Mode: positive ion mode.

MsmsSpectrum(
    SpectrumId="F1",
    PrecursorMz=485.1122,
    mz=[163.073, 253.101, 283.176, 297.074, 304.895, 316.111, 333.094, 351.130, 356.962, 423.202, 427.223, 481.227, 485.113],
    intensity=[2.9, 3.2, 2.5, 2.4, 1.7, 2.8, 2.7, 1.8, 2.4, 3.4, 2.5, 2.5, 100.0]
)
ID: Best ion formula, uncertain: C23H21F3N2NaO3S+. This ion alone may not settle the call. Confidence 0.81. Retention time: 5.1 min.

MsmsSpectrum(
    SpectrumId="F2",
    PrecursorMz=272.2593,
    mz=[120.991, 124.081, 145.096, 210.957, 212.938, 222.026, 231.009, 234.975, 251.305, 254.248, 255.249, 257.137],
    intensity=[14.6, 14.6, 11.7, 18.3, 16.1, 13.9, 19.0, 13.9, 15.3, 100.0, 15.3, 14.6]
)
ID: Precursor loses H2O to 254.248. Ranked ion formulas (unconfirmed): C16H34NO2+ (19% of fragment height). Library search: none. Retention time: 3.8 min.

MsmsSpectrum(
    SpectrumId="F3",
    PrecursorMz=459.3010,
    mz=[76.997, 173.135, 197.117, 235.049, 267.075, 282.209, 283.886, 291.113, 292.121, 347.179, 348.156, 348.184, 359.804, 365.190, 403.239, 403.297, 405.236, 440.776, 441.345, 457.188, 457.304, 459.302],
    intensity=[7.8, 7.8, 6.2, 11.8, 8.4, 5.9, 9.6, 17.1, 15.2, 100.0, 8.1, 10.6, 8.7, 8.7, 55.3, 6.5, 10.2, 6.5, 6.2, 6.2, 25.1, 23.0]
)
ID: Best ion formula, uncertain: C30H39N2O2+. A better scan would help confirm this. Retention time: 6.0 min.

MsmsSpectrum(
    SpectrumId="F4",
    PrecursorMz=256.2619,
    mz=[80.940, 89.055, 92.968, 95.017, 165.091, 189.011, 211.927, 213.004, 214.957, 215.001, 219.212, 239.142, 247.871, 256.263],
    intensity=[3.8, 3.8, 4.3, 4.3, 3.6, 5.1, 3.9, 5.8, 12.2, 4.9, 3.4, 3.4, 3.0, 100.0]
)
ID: Best ion formula, uncertain: C16H34NO+. A better scan would help confirm this. Retention time: 5.1 min.

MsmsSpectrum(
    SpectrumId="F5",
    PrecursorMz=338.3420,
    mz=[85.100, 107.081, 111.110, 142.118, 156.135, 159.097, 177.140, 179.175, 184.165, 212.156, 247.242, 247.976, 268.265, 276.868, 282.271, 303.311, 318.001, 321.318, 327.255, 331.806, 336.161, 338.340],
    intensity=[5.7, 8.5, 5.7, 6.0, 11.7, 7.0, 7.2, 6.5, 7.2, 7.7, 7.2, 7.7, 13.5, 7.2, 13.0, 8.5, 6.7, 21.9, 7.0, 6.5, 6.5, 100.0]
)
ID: Composition C22H44NO+; not identified further. A better scan would help confirm this. Retention time: 5.9 min.

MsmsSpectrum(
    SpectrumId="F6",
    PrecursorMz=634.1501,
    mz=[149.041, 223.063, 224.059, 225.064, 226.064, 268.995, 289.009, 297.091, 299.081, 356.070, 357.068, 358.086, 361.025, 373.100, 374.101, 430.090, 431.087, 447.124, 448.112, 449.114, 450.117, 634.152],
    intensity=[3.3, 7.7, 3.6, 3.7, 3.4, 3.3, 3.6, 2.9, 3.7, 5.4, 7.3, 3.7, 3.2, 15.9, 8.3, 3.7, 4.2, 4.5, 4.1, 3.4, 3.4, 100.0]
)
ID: Best ion formula, uncertain: C27H30NaO16+. The selected precursor is its M+1 isotope peak. Confidence 0.64. Retention time: 5.7 min.

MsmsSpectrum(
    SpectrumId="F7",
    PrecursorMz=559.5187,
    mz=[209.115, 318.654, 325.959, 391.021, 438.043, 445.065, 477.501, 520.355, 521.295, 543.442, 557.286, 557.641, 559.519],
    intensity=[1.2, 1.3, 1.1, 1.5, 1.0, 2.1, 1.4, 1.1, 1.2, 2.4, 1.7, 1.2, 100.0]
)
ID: Best ion formula, uncertain: C34H68N2NaO2+. This ion alone may not settle the call. Retention time: 6.0 min.

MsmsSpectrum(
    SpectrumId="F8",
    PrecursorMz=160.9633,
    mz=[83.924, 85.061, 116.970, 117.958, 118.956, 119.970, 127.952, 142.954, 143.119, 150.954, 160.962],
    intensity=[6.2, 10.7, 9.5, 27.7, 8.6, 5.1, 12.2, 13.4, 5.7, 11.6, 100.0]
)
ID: Likely inorganic or metal-containing ion. Confidence 0.80. Retention time: 6.2 min.

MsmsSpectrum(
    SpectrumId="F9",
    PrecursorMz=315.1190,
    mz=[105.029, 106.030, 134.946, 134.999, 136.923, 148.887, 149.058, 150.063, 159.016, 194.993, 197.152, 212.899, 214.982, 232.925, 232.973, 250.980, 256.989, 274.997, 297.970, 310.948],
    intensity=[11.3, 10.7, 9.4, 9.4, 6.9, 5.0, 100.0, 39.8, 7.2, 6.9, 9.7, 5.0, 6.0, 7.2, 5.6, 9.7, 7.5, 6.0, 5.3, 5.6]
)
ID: [M+H]+ of C18H18O5, probably Diethylene glycol dibenzoate, O=C(OCCOCCOC(=O)c1ccccc1)c1ccccc1. A better scan would help confirm this. Confidence 0.77. Retention time: 0.6 min.
Ranked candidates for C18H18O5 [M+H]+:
  Diethylene glycol dibenzoate, O=C(OCCOCCOC(=O)c1ccccc1)c1ccccc1: 77%
  other: 23%
Peak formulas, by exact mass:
  149.058 = C9H9O2+ (*CCOC(=O)c1ccccc1)

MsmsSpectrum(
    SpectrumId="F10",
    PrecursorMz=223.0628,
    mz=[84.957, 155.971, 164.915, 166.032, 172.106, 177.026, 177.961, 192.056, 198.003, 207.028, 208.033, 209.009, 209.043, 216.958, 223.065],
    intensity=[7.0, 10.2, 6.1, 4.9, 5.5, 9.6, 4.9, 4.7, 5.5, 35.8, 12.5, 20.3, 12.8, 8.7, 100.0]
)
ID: Likely siloxane background ion. A better scan would help confirm this. Confidence 0.93. Retention time: 3.6 min.

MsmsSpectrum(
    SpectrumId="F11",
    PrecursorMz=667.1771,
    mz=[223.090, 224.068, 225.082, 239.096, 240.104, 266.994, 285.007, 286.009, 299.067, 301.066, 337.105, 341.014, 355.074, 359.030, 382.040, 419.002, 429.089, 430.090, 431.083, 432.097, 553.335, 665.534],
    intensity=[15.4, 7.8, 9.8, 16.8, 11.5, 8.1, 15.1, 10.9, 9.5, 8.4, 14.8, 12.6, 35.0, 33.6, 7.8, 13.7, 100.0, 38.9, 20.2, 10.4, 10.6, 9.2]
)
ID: Likely siloxane background ion. A better scan would help confirm this. Confidence 0.93. Retention time: 6.1 min.

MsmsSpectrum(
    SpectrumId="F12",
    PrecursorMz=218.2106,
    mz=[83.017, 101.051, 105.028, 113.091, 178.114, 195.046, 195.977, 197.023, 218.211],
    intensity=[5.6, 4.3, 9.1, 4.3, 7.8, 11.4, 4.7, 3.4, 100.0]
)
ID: Best ion formula, uncertain: C12H28NO2+. A better scan would help confirm this. Retention time: 2.9 min.

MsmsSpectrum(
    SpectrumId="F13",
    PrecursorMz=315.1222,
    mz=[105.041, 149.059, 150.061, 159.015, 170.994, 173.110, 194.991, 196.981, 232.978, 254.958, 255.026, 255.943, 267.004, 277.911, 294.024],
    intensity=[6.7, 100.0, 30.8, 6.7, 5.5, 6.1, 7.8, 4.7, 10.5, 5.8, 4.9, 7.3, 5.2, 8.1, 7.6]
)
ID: [M+H]+ of C18H18O5, probably Diethylene glycol dibenzoate, O=C(OCCOCCOC(=O)c1ccccc1)c1ccccc1. A better scan would help confirm this. Confidence 0.82. Retention time: 0.1 min.
Ranked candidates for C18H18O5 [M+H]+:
  Diethylene glycol dibenzoate, O=C(OCCOCCOC(=O)c1ccccc1)c1ccccc1: 82%
  other: 18%
Peak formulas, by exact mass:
  149.059 = C9H9O2+ (*CCOC(=O)c1ccccc1)

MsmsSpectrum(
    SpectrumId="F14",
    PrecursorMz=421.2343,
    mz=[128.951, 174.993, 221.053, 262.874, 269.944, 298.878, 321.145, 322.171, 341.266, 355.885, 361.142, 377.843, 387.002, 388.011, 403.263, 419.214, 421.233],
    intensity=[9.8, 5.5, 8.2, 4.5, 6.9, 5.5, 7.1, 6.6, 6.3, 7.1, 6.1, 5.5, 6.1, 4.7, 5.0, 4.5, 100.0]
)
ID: Best ion formula, uncertain: C18H39NaO7P+. Retention time: 4.6 min.

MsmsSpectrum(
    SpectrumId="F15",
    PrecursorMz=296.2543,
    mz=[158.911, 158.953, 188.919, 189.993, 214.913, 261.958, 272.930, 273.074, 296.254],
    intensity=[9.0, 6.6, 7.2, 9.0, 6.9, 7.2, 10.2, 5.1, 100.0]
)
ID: Best ion formula, uncertain: C16H35NNaO2+. This ion alone may not settle the call. Retention time: 3.7 min.

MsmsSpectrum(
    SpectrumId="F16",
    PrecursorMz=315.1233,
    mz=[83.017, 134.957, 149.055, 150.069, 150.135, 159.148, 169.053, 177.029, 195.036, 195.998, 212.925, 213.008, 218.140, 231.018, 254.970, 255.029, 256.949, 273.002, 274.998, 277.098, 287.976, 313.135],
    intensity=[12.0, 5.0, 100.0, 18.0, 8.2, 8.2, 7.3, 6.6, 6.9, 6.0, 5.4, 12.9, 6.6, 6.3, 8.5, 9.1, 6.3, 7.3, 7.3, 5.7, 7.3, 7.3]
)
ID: Best ion formula, uncertain: C18H19O5+. A better scan would help confirm this. Much of the strong signal is not assigned to this ion. Retention time: 3.2 min.

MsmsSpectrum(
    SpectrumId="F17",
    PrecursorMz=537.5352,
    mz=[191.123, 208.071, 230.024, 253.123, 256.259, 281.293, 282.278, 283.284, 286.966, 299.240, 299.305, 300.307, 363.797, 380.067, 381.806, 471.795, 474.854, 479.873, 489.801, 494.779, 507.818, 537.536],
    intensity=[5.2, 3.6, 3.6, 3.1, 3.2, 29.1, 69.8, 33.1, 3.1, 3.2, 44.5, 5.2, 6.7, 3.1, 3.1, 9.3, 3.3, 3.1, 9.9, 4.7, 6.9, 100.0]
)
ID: [M+H]+ of C34H68N2O2; a weak lead is N-[2-(hexadecanoylamino)ethyl]hexadecanamide, CCCCCCCCCCCCCCCC(=O)NCCNC(=O)CCCCCCCCCCCCCCC or something close to it. Class: Fatty Acyls. A better scan would help confirm this. Confidence 0.63. Retention time: 6.0 min.
Ranked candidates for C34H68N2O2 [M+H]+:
  N-[2-(hexadecanoylamino)ethyl]hexadecanamide, CCCCCCCCCCCCCCCC(=O)NCCNC(=O)CCCCCCCCCCCCCCC: 63%
  other: 37%
Peak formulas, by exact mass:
  281.293 = C18H37N2+
  282.278 = C18H36NO+
  299.305 = C18H39N2O+
  537.536 = precursor

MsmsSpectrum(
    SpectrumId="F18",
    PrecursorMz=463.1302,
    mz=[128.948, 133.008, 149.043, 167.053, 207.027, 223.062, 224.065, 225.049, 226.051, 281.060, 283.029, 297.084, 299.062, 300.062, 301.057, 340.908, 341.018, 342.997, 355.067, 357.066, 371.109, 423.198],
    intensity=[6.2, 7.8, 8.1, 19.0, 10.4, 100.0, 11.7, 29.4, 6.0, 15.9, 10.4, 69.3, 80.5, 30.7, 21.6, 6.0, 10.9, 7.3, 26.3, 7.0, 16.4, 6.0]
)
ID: Best ion formula, uncertain: C23H22F3N2O3S+. Confidence 0.56. Retention time: 5.1 min.
Peak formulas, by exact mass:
  341.018 = C14H8F3N2O3S+ loss of C9H14

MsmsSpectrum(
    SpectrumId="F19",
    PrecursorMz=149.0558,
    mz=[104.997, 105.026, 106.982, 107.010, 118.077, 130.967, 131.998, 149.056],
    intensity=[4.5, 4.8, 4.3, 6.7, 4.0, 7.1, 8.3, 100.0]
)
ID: Best ion formula, uncertain: C7H10NaO2+. A better scan would help confirm this. Retention time: 1.8 min.

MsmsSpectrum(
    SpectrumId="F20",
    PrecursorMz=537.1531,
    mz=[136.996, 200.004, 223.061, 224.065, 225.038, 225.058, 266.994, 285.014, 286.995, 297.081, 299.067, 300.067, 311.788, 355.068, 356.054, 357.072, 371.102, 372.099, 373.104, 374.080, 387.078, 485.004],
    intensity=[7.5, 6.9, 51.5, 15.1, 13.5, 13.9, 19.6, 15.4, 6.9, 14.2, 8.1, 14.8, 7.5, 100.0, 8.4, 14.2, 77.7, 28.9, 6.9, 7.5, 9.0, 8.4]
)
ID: Likely siloxane background ion. Confidence 0.95. Retention time: 5.4 min.

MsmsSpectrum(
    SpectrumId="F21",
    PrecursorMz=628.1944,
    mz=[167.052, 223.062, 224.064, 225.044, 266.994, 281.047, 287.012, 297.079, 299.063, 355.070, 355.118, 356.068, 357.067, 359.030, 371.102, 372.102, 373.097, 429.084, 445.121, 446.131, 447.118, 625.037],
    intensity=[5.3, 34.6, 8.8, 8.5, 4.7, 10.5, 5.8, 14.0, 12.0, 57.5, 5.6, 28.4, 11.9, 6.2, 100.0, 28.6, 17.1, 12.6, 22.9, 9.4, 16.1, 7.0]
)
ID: Likely siloxane background ion. Confidence 0.95. Retention time: 5.8 min.

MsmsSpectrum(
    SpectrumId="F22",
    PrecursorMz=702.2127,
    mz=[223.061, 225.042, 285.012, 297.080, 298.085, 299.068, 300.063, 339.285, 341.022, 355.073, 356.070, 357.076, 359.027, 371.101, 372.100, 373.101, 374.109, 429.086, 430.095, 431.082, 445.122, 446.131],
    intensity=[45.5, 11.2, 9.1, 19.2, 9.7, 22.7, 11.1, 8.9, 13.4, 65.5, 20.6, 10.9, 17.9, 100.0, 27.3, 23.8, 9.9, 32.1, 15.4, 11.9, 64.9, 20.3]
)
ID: Likely siloxane background ion. Confidence 0.95. Retention time: 6.1 min.

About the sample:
Mass spectrometer: maXis
Run type: blank
Project: DrugMetabolism
Tags: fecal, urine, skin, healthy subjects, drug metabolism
